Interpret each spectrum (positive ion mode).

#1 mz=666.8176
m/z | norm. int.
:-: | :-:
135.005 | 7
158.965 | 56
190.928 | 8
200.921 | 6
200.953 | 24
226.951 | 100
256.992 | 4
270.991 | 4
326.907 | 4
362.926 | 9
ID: Reads as inorganic or metal-containing ion. (p = 0.80). It comes off at 10.8 min.

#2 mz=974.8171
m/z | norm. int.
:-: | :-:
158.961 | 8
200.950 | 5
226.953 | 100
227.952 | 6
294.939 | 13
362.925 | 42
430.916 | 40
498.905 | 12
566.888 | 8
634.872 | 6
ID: Ion formula probably C63H108NO6+. This scan alone may not settle the call. Some main peaks are unassigned, so the spectrum may be mixed. It comes off at 10.8 min.

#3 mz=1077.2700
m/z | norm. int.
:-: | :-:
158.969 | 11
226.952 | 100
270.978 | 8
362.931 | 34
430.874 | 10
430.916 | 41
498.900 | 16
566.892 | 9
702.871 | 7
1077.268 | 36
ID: Reads as siloxane background ion. This scan alone may not settle the call. (p = 0.93). It comes off at 10.8 min.

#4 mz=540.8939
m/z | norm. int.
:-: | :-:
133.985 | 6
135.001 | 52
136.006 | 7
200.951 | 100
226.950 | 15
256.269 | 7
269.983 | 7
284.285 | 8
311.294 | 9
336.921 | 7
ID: Reads as inorganic or metal-containing ion. (p = 0.80). It comes off at 10.8 min.

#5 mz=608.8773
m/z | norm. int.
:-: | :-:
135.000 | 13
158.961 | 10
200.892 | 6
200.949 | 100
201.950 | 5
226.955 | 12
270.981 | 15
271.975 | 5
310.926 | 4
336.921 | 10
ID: Reads as inorganic or metal-containing ion. (p = 0.80). It comes off at 10.9 min.

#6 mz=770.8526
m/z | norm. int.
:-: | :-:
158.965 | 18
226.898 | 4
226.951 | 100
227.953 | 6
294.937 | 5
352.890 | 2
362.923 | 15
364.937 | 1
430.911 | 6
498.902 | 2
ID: Reads as salt cluster ion (C11H7O18F6Na10+). This scan alone may not settle the call. (p = 0.88). It comes off at 10.9 min.

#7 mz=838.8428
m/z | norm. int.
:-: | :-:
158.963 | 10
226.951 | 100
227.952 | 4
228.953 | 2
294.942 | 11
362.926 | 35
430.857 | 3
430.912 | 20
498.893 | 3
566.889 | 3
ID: Reads as salt cluster ion (C12H8O20F6Na11+). (p = 0.89). It comes off at 10.9 min.

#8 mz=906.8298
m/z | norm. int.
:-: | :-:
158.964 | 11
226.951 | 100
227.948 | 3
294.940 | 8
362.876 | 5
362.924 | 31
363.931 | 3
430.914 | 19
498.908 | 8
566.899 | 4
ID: Reads as salt cluster ion (C13H13O26Na14+). (p = 0.90). It comes off at 10.9 min.

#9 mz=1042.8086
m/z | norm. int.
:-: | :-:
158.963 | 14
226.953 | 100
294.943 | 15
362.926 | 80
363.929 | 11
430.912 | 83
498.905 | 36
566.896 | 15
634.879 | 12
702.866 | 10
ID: Reads as salt cluster ion (C15H13O28F3Na15+). (p = 0.95). It comes off at 11.1 min.

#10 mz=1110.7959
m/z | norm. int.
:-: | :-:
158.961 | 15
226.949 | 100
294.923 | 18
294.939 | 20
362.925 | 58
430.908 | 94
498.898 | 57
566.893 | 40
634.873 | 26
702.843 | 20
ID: Reads as salt cluster ion (C16H12O28F6Na15+). (p = 0.90). It comes off at 11.1 min.

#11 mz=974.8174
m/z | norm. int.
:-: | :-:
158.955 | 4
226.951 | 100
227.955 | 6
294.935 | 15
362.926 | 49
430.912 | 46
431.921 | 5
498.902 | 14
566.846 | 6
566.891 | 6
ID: Reads as salt cluster ion (C14H14O28Na15+). (p = 0.65). It comes off at 11.3 min.

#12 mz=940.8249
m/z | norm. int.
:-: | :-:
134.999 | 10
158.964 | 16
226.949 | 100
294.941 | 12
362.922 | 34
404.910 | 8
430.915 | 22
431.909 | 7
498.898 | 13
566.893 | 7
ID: Ion formula probably C60H110NO6+. This scan alone may not settle the call. Some main peaks are unassigned, so the spectrum may be mixed. It comes off at 11.3 min.

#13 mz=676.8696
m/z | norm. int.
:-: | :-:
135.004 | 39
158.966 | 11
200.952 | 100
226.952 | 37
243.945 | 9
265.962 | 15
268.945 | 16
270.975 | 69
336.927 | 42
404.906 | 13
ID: Reads as inorganic or metal-containing ion. (p = 0.80). It comes off at 11.4 min.

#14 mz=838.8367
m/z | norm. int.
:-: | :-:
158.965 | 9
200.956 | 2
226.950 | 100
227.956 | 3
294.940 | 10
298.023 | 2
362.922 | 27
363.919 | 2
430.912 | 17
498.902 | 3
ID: Reads as salt cluster ion (C12H8O20F6Na11+). (p = 0.89). It comes off at 11.5 min.

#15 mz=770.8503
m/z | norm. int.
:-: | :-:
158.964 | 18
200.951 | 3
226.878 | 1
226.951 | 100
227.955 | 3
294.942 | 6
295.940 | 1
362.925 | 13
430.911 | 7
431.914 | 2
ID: Reads as salt cluster ion (C11H7O18F6Na10+). (p = 0.90). It comes off at 11.5 min.

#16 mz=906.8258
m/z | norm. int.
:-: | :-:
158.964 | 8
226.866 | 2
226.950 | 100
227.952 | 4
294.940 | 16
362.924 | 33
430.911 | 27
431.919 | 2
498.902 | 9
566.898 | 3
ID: Reads as salt cluster ion (C13H13O26Na14+). (p = 0.90). It comes off at 11.5 min.

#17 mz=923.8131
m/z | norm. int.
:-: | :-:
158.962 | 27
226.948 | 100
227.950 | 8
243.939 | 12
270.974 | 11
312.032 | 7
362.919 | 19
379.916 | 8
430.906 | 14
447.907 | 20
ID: Reads as salt cluster ion (C13H16NO24Na12K2+). (p = 0.76). It comes off at 11.6 min.

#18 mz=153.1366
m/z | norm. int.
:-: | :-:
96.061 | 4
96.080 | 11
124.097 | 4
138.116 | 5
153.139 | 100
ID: Composition C9H17N2+; not identified further. This scan alone may not settle the call. (p = 0.91). It comes off at 11.6 min.
Assigned peaks: m/z 96.080 C6H10N+ loss of C3H7N; m/z 153.139 C9H17N2+ precursor

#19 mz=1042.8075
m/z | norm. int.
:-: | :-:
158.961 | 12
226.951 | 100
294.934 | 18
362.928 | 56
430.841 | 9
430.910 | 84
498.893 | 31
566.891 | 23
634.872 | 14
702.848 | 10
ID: Reads as salt cluster ion (C15H13O28F3Na15+). (p = 0.95). It comes off at 11.6 min.

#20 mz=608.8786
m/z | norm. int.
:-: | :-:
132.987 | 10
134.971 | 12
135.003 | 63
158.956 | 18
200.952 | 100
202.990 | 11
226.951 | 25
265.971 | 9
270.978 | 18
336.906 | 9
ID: Reads as inorganic or metal-containing ion. (p = 0.80). It comes off at 11.7 min.

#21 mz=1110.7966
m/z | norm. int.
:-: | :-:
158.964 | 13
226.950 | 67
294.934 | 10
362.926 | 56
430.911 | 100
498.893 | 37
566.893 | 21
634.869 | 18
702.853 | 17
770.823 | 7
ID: Reads as salt cluster ion (C16H12O28F6Na15+). (p = 0.90). It comes off at 11.7 min.

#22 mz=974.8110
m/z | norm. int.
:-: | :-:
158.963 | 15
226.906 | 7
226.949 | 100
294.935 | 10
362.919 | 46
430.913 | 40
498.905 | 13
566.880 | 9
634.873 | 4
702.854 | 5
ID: Reads as salt cluster ion (C14H14O28Na15+). (p = 0.65). It comes off at 11.9 min.

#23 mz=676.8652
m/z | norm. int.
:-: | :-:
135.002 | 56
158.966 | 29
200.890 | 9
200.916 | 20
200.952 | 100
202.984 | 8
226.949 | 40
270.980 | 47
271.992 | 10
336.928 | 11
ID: Reads as inorganic or metal-containing ion. (p = 0.80). It comes off at 12.0 min.

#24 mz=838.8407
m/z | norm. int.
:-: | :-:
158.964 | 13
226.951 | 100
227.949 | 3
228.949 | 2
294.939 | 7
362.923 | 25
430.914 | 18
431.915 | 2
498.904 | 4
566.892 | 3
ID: Reads as salt cluster ion (C12H8O20F6Na11+). (p = 0.89). It comes off at 12.0 min.

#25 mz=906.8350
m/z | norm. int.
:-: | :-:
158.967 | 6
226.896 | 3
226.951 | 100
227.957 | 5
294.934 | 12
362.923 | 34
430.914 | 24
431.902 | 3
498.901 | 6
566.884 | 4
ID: Reads as salt cluster ion (C13H9O22F6Na12+). This scan alone may not settle the call. (p = 0.79). It comes off at 12.0 min.

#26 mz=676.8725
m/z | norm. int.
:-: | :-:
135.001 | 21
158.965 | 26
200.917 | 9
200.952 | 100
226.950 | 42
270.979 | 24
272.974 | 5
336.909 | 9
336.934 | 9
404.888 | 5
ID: Reads as inorganic or metal-containing ion. (p = 0.80). It comes off at 12.0 min.

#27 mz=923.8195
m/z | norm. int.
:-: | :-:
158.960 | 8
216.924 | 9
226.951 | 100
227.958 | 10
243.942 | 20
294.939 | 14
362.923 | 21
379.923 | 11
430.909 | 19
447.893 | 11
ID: Reads as salt cluster ion (C13H16NO24Na12K2+). This scan alone may not settle the call. (p = 0.73). It comes off at 12.1 min.

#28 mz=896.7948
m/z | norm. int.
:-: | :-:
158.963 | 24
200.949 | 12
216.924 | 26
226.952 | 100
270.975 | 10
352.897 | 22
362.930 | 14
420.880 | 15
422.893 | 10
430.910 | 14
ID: Reads as salt cluster ion (C11H13N2O26Na10K2+). (p = 0.59). It comes off at 12.1 min.

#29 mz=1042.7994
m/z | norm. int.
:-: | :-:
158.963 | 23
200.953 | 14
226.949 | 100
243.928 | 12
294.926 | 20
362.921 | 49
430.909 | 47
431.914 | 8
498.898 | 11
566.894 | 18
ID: Reads as salt cluster ion (C12H19O31P2Na14+). (p = 0.92). It comes off at 12.1 min.

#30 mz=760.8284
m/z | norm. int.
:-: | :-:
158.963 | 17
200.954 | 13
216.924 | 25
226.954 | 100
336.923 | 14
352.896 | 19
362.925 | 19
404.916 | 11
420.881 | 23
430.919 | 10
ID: Reads as salt cluster ion (C10H10O20ClNa12+). (p = 0.61). It comes off at 12.2 min.

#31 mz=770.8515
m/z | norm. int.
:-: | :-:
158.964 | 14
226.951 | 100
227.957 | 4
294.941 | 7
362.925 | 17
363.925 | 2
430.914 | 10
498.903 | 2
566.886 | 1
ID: Reads as salt cluster ion (C11H7O18F6Na10+). This scan alone may not settle the call. (p = 0.88). It comes off at 12.3 min.

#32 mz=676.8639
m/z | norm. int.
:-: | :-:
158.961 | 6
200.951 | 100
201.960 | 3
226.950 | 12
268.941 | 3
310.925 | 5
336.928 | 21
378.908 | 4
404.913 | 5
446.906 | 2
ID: Reads as inorganic or metal-containing ion. (p = 0.80). It comes off at 12.3 min.

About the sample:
Source given for the study: animalia
Mass spectrometer: maXis
Preparation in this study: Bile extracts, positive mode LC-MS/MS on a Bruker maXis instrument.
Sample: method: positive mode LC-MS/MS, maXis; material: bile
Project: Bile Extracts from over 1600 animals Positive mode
